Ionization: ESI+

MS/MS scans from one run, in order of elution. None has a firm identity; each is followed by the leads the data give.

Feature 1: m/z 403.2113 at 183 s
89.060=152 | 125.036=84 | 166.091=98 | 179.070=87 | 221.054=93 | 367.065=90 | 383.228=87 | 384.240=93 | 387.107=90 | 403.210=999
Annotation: Best ion formula, uncertain: C23H31O6+.

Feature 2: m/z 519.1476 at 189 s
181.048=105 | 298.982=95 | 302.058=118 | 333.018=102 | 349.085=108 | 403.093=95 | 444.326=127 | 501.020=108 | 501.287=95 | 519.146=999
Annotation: Composition C23H28NaO12+; not identified further. This ion alone may not settle the call.

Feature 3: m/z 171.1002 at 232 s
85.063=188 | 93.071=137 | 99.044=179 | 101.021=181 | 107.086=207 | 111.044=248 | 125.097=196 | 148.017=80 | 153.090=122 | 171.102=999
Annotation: Losses from the precursor: H2O to 153.090. By mass alone: 111.044 C6H7O2+, 107.086 C8H11+, 99.044 C5H7O2+.

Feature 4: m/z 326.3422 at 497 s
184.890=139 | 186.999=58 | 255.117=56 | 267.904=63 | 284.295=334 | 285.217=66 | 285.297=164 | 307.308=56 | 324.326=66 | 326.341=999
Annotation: Best ion formula, uncertain: C21H44NO+.
